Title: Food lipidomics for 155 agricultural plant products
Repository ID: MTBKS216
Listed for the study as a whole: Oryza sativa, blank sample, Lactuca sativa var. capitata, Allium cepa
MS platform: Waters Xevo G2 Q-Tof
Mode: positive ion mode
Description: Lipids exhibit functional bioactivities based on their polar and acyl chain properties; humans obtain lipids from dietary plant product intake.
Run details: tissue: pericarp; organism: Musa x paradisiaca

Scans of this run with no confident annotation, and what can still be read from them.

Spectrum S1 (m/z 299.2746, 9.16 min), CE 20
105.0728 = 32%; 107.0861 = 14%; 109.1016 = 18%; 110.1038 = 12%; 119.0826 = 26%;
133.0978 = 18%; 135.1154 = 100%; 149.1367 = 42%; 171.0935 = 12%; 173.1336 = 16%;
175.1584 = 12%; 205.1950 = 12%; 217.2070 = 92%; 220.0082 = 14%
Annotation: Ion formula C22H35+; adduct and structure open. May be an in-source fragment. Much of the strong signal is not assigned to this ion.

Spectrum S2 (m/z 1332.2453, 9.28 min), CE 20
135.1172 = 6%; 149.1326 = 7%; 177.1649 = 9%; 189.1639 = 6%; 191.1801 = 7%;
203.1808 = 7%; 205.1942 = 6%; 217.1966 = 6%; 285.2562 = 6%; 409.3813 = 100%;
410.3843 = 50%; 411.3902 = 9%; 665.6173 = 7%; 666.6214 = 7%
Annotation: By mass alone: 149.1326 C11H17+, 135.1172 C10H15+.

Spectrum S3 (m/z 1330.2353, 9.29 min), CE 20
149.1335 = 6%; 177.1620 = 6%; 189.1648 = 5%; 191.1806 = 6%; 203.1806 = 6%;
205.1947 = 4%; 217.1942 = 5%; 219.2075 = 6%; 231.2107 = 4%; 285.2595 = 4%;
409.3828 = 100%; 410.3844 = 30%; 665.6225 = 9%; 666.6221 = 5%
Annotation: Best ion formula, uncertain: C92H161O4+. (p = 0.51).
Peak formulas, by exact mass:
m/z 149.1335 C11H17+
m/z 189.1648 C14H21+
m/z 191.1806 C14H23+
m/z 203.1806 C15H23+
m/z 217.1942 C16H25+
m/z 285.2595 C21H33+
m/z 409.3828 C30H49+

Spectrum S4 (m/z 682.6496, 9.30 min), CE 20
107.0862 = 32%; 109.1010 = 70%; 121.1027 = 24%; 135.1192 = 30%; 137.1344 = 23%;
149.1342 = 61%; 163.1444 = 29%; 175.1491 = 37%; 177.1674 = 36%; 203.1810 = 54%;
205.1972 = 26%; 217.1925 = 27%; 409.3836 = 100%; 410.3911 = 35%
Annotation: Best ion formula, uncertain: C46H84NO2+. This scan alone may not settle the call.

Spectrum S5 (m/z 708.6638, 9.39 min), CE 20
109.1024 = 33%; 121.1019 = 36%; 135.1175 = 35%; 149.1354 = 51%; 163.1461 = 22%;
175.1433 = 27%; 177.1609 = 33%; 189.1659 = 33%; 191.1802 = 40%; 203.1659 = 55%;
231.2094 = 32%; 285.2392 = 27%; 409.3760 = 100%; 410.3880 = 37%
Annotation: Best ion formula, uncertain: C48H86NO2+.

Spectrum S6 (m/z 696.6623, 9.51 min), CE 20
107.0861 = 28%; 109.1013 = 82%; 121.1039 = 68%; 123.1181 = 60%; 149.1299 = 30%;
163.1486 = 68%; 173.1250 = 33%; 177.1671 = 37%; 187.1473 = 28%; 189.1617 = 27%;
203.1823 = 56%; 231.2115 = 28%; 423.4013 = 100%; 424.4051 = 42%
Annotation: Ion formula C47H86NO2+; adduct and structure open. This scan alone may not settle the call.

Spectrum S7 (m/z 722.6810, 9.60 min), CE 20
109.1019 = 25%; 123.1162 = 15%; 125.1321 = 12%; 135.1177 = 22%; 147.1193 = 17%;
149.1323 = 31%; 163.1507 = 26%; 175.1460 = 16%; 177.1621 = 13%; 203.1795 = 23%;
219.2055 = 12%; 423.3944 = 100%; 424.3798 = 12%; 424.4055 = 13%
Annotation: Ion formula C49H88NO2+; adduct and structure open. This scan alone may not settle the call.

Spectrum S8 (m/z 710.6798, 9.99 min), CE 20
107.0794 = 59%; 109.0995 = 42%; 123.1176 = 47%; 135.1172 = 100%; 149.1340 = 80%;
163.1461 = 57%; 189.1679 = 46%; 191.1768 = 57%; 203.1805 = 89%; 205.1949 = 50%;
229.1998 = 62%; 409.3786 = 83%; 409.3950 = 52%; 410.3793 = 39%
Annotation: Best ion formula, uncertain: C48H88NO2+. This scan alone may not settle the call. Much of the strong signal is not assigned to this ion.

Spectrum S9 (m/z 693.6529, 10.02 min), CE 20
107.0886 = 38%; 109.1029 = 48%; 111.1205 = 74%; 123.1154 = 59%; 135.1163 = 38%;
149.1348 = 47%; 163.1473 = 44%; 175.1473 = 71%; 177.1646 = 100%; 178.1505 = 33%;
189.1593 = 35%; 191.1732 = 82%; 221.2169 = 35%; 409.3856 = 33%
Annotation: Best ion formula, uncertain: C48H85O2+. Much of the strong signal is not assigned to this ion.

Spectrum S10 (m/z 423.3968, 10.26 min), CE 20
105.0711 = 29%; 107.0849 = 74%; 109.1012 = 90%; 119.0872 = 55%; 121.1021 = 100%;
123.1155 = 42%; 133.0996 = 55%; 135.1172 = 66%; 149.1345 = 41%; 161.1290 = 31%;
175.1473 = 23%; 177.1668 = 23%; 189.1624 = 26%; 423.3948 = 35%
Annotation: Best ion formula, uncertain: C31H51+. This scan alone may not settle the call.
